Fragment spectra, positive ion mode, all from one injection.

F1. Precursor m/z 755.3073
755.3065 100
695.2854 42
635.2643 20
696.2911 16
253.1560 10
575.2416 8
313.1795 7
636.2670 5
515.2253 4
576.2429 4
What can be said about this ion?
Tentative composition C34H52NaO17+. (p = 0.67). Elutes at 5.5 min.
Annotated peaks: m/z 253.1560 C16H22NaO+ | m/z 515.2253 C26H36NaO9+ | m/z 695.2854 C32H48NaO15+ (loss of C2H4O2) | m/z 755.3065 C34H52NaO17+ precursor

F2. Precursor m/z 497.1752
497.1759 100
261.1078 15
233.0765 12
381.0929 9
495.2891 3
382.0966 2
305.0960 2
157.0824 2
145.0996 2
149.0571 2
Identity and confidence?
Ion C25H30NaO9+, likely [M+Na]+ of C25H30O9; structure open. This scan alone may not settle the call. (p = 0.79). Elutes at 5.6 min.
Annotated peaks: m/z 149.0571 C7H10NaO2+ | m/z 157.0824 C6H14NaO3+ | m/z 233.0765 C11H14NaO4+ | m/z 261.1078 C13H18NaO4+ | m/z 381.0929 C19H18NaO7+ | m/z 497.1759 C25H30NaO9+ precursor

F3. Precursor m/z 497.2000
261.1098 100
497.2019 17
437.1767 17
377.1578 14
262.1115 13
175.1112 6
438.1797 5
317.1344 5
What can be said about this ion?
Tentative composition C22H34NaO11+. This scan alone may not settle the call. (p = 0.73). Elutes at 5.0 min.
Annotated peaks: m/z 261.1098 C13H18NaO4+ | m/z 317.1344 C16H22NaO5+ | m/z 437.1767 C20H30NaO9+ (loss of C2H4O2) | m/z 497.2019 C22H34NaO11+ precursor

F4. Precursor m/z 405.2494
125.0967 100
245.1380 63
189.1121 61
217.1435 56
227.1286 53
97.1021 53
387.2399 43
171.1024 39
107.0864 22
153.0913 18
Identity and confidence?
Tentative composition C20H37O8+. Elutes at 4.7 min.
Annotated peaks: m/z 97.1021 C7H13+ | m/z 107.0864 C8H11+ | m/z 125.0967 C8H13O+ | m/z 153.0913 C9H13O2+ | m/z 171.1024 C9H15O3+ | m/z 189.1121 C9H17O4+ | m/z 217.1435 C11H21O4+ | m/z 227.1286 C12H19O4+ | m/z 245.1380 C12H21O5+ | m/z 387.2399 C20H35O7+ (loss of H2O)

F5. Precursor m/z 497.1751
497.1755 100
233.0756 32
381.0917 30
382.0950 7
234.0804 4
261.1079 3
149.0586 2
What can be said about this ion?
Ion C25H30NaO9+, likely [M+Na]+ of C25H30O9; structure open. Elutes at 5.7 min.

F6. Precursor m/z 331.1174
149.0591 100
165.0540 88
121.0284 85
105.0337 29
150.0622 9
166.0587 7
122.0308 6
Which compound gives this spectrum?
Ion C18H19O6+, likely [M+H]+ of C18H18O6; structure open. This scan alone may not settle the call. (p = 0.83). Elutes at 5.2 min.
Possible structures for C18H18O6 [M+H]+ (probability): O=C(OCCOCCOC(=O)c1ccc(O)cc1)c1ccccc1 (in silico) (0.14) | O=C(OCCOCCOC(=O)c1ccccc1O)c1ccccc1 (in silico) (0.05) | something else (0.81)
Annotated peaks: m/z 105.0337 C7H5O+ | m/z 121.0284 C7H5O2+ | m/z 149.0591 C9H9O2+ | m/z 165.0540 C9H9O3+

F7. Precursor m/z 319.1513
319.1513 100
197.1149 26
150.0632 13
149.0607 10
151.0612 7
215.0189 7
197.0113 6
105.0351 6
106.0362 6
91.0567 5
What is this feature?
Tentative composition C16H24NaO5+. This scan alone may not settle the call. (p = 0.68). Elutes at 5.1 min.
Possible structures for C16H24O5 [M+Na]+ (probability): 2-[2-(2-propoxyethoxy)ethoxy]ethyl benzoate, CCCOCCOCCOCCOC(=O)c1ccccc1 (in silico) (0.08) | 2-[2-(2-propan-2-yloxyethoxy)ethoxy]ethyl benzoate, CC(C)OCCOCCOCCOC(=O)c1ccccc1 (0.08) | something else (0.84)
Annotated peaks: m/z 105.0351 C7H5O+ | m/z 149.0607 C9H9O2+ | m/z 151.0612 C5H11O5+ | m/z 197.1149 C9H18NaO3+ | m/z 319.1513 C16H24NaO5+ precursor

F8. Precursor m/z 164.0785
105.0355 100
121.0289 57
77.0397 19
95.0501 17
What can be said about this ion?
Composition C10H11O2+; not identified further. What was isolated is the M+1 isotope of that ion. (p = 0.94). Elutes at 5.1 min.

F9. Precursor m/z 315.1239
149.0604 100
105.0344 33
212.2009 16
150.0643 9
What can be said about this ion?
Likely Diethylene glycol dibenzoate, O=C(OCCOCCOC(=O)c1ccccc1)c1ccccc1 or a close isomer (C18H18O5, [M+H]+). (p = 0.89). Elutes at 4.5 min.
Possible structures for C18H18O5 [M+H]+ (probability): Diethylene glycol dibenzoate, O=C(OCCOCCOC(=O)c1ccccc1)c1ccccc1 (0.48) | something else (0.52)
Annotated peaks: m/z 105.0344 C7H5O+ | m/z 149.0604 C9H9O2+

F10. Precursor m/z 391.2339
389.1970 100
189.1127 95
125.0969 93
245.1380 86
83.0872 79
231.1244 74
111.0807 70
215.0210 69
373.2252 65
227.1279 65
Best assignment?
Tentative composition C19H35O8+. This scan alone may not settle the call. (p = 0.75). Elutes at 4.5 min.
Annotated peaks: m/z 83.0872 C6H11+ | m/z 111.0807 C7H11O+ | m/z 125.0969 C8H13O+ | m/z 189.1127 C9H17O4+ | m/z 227.1279 C12H19O4+ | m/z 231.1244 C11H19O5+ | m/z 245.1380 C12H21O5+ | m/z 373.2252 C19H33O7+ (loss of H2O)

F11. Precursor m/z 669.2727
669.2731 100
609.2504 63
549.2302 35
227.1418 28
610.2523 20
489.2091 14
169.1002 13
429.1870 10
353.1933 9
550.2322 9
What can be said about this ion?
Tentative composition C30H46NaO15+. (p = 0.69). Elutes at 5.3 min.
Annotated peaks: m/z 429.1870 C22H30NaO7+ | m/z 489.2091 C24H34NaO9+ | m/z 609.2504 C28H42NaO13+ (loss of C2H4O2) | m/z 669.2731 C30H46NaO15+ precursor

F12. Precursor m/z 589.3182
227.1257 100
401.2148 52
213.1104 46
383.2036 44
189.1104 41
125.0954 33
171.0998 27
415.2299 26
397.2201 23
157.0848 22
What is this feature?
Composition C29H49O12+; not identified further. (p = 1.00). Elutes at 5.7 min.
Annotated peaks: m/z 125.0954 C8H13O+ | m/z 157.0848 C8H13O3+ | m/z 213.1104 C11H17O4+ | m/z 383.2036 C20H31O7+ | m/z 397.2201 C21H33O7+ | m/z 401.2148 C20H33O8+ | m/z 415.2299 C21H35O8+

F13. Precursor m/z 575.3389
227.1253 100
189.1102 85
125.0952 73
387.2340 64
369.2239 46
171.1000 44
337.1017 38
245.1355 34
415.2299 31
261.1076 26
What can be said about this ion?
Tentative composition C29H51O11+. This scan alone may not settle the call. Elutes at 5.7 min.

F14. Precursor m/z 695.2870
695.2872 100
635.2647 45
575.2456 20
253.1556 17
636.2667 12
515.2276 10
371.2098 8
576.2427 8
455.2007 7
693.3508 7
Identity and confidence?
Tentative composition C32H48NaO15+. (p = 0.58). Elutes at 5.5 min.
Annotated peaks: m/z 253.1556 C16H22NaO+ | m/z 371.2098 C19H31O7+ | m/z 455.2007 C24H32NaO7+ | m/z 515.2276 C26H36NaO9+ | m/z 635.2647 C30H44NaO13+ (loss of C2H4O2) | m/z 695.2872 C32H48NaO15+ precursor

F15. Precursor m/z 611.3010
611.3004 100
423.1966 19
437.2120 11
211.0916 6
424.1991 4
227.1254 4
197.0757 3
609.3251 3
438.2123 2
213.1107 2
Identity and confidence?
Tentative composition C29H48NaO12+. Elutes at 5.6 min.
Annotated peaks: m/z 227.1254 C10H20NaO4+ | m/z 423.1966 C20H32NaO8+ | m/z 437.2120 C21H34NaO8+ | m/z 611.3004 C29H48NaO12+ precursor

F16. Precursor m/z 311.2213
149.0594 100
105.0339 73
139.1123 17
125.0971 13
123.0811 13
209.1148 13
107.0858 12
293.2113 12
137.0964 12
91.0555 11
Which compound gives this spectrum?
Tentative composition C18H31O4+. (p = 0.72). Elutes at 4.9 min.
Annotated peaks: m/z 91.0555 C7H7+ | m/z 105.0339 C7H5O+ | m/z 107.0858 C8H11+ | m/z 123.0811 C8H11O+ | m/z 125.0971 C8H13O+ | m/z 137.0964 C9H13O+ | m/z 139.1123 C9H15O+ | m/z 149.0594 C9H9O2+ | m/z 293.2113 C18H29O3+ (loss of H2O)

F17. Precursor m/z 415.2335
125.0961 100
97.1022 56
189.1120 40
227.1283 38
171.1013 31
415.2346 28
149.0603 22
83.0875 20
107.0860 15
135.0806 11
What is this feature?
Tentative composition C21H35O8+. (p = 0.67). Elutes at 4.8 min.
Annotated peaks: m/z 83.0875 C6H11+ | m/z 97.1022 C7H13+ | m/z 107.0860 C8H11+ | m/z 125.0961 C8H13O+ | m/z 135.0806 C9H11O+ | m/z 149.0603 C9H9O2+ | m/z 171.1013 C9H15O3+ | m/z 189.1120 C9H17O4+ | m/z 227.1283 C12H19O4+ | m/z 415.2346 C21H35O8+ precursor

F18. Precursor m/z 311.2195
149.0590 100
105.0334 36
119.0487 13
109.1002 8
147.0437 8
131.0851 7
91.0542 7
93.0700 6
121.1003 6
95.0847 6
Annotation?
Tentative composition C18H31O4+. This scan alone may not settle the call. (p = 0.83). Elutes at 5.5 min.
Annotated peaks: m/z 91.0542 C7H7+ | m/z 93.0700 C7H9+ | m/z 95.0847 C7H11+ | m/z 105.0334 C7H5O+ | m/z 109.1002 C8H13+ | m/z 119.0487 C8H7O+ | m/z 121.1003 C9H13+ | m/z 131.0851 C10H11+ | m/z 147.0437 C9H7O2+ | m/z 149.0590 C9H9O2+

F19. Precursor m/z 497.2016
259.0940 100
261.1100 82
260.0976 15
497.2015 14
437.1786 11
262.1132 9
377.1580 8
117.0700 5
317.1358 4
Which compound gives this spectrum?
Tentative composition C22H34NaO11+. This scan alone may not settle the call. (p = 0.75). Elutes at 4.8 min.
Annotated peaks: m/z 117.0700 C9H9+ | m/z 259.0940 C13H16NaO4+ | m/z 317.1358 C16H22NaO5+ | m/z 437.1786 C20H30NaO9+ (loss of C2H4O2) | m/z 497.2015 C22H34NaO11+ precursor

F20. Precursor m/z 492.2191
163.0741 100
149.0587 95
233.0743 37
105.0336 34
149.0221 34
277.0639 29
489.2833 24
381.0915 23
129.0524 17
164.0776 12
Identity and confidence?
Tentative composition C25H34NO9+. Another ion of the same compound would help confirm this. (p = 0.71). Elutes at 5.7 min.
Annotated peaks: m/z 105.0336 C7H5O+ | m/z 149.0221 C8H5O3+ | m/z 149.0587 C9H9O2+ | m/z 163.0741 C10H11O2+

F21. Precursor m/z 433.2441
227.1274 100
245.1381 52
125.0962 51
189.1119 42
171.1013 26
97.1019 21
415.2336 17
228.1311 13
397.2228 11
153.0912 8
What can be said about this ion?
Probably not a sample metabolite as such: magnesium adduct ion, MgC18H39N3O5S+. (p = 0.54). Elutes at 4.9 min.

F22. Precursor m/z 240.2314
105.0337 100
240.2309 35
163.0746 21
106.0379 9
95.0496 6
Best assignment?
Tentative composition C15H30NO+. This scan alone may not settle the call. Elutes at 5.2 min.

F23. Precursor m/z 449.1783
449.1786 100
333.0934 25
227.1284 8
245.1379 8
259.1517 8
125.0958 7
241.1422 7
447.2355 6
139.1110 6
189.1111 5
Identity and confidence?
Tentative composition C21H30NaO9+. This scan alone may not settle the call. (p = 0.85). Elutes at 5.1 min.
Annotated peaks: m/z 189.1111 C9H17O4+ | m/z 333.0934 C15H18NaO7+ | m/z 449.1786 C21H30NaO9+ precursor

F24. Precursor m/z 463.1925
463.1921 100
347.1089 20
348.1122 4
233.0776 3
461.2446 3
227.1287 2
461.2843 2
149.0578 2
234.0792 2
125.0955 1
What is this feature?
Tentative composition C22H32NaO9+. This scan alone may not settle the call. (p = 0.73). Elutes at 5.4 min.
Annotated peaks: m/z 149.0578 C7H10NaO2+ | m/z 233.0776 C11H14NaO4+ | m/z 347.1089 C16H20NaO7+ | m/z 463.1921 C22H32NaO9+ precursor

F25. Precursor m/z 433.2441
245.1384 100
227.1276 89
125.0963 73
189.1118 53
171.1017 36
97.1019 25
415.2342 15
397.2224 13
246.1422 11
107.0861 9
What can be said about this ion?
Probably not a sample metabolite as such: magnesium adduct ion, MgC18H39N3O5S+. (p = 0.54). Elutes at 4.8 min.

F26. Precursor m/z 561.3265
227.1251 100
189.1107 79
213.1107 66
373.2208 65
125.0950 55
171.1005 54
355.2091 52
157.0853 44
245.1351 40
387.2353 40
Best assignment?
Tentative composition C28H49O11+. This scan alone may not settle the call. (p = 0.83). Elutes at 5.5 min.
Annotated peaks: m/z 125.0950 C8H13O+ | m/z 157.0853 C8H13O3+ | m/z 171.1005 C9H15O3+ | m/z 189.1107 C9H17O4+ | m/z 213.1107 C11H17O4+ | m/z 245.1351 C19H17+ | m/z 355.2091 C19H31O6+ | m/z 373.2208 C19H33O7+ | m/z 387.2353 C20H35O7+

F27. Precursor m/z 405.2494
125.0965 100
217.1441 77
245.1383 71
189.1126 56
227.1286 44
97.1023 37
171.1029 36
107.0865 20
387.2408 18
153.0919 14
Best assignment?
Tentative composition C20H37O8+. Elutes at 4.7 min.
Annotated peaks: m/z 97.1023 C7H13+ | m/z 107.0865 C8H11+ | m/z 125.0965 C8H13O+ | m/z 153.0919 C9H13O2+ | m/z 171.1029 C9H15O3+ | m/z 189.1126 C9H17O4+ | m/z 217.1441 C11H21O4+ | m/z 227.1286 C12H19O4+ | m/z 245.1383 C12H21O5+ | m/z 387.2408 C20H35O7+ (loss of H2O)

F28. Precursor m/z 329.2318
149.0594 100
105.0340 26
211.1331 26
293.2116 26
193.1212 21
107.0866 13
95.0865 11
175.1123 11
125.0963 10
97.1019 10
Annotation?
Ion C18H33O5+, likely [M+H]+ of C18H32O5; structure open. (p = 0.81). Elutes at 5.0 min.
Annotated peaks: m/z 95.0865 C7H11+ | m/z 97.1019 C7H13+ | m/z 105.0340 C7H5O+ | m/z 107.0866 C8H11+ | m/z 125.0963 C8H13O+ | m/z 149.0594 C9H9O2+ | m/z 175.1123 C12H15O+ | m/z 211.1331 C12H19O3+ | m/z 293.2116 C18H29O3+ (loss of 2 H2O)

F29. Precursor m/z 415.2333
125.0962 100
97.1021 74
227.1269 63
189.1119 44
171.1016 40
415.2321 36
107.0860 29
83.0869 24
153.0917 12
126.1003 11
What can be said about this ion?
Tentative composition C21H35O8+. (p = 0.67). Elutes at 4.9 min.
Annotated peaks: m/z 83.0869 C6H11+ | m/z 97.1021 C7H13+ | m/z 107.0860 C8H11+ | m/z 125.0962 C8H13O+ | m/z 153.0917 C9H13O2+ | m/z 171.1016 C9H15O3+ | m/z 189.1119 C9H17O4+ | m/z 227.1269 C12H19O4+ | m/z 415.2321 C21H35O8+ precursor

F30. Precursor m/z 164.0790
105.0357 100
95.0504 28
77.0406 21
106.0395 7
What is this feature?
Composition C10H11O2+; not identified further. What was isolated is the M+1 isotope of that ion. Elutes at 4.6 min.

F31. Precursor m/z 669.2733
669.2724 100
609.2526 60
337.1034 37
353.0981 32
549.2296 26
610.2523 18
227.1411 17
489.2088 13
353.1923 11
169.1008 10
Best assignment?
Tentative composition C30H46NaO15+. (p = 0.69). Elutes at 5.3 min.
Annotated peaks: m/z 489.2088 C24H34NaO9+ | m/z 609.2526 C28H42NaO13+ (loss of C2H4O2) | m/z 669.2724 C30H46NaO15+ precursor

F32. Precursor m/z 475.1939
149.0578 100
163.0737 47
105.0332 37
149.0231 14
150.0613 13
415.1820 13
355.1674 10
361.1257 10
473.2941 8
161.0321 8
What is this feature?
Tentative composition C25H31O9+. Another ion of the same compound would help confirm this. Elutes at 5.7 min.

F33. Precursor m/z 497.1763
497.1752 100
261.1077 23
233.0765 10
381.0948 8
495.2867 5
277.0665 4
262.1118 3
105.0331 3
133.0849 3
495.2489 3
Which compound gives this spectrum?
Tentative composition C25H30NaO9+. This scan alone may not settle the call. (p = 0.73). Elutes at 5.6 min.
Annotated peaks: m/z 133.0849 C6H13O3+ | m/z 233.0765 C11H14NaO4+ | m/z 261.1077 C13H18NaO4+ | m/z 277.0665 C12H14NaO6+ | m/z 381.0948 C19H18NaO7+ | m/z 497.1752 C25H30NaO9+ precursor

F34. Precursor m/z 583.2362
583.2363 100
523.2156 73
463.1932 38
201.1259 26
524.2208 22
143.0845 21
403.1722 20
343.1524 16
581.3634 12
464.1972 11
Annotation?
Tentative composition C26H40NaO13+. (p = 0.58). Elutes at 5.0 min.
Annotated peaks: m/z 343.1524 C18H24NaO5+ | m/z 403.1722 C20H28NaO7+ | m/z 523.2156 C24H36NaO11+ (loss of C2H4O2) | m/z 583.2363 C26H40NaO13+ precursor

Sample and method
Organism: Homo sapiens
MS platform: maXis
Preparation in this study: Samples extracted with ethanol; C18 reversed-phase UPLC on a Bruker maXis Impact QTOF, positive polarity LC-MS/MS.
Clinical group: healthy late preterm infant
Material: oral cavity swab
Method: C18 RP-UPLC maXis Impact positive mode
Tags: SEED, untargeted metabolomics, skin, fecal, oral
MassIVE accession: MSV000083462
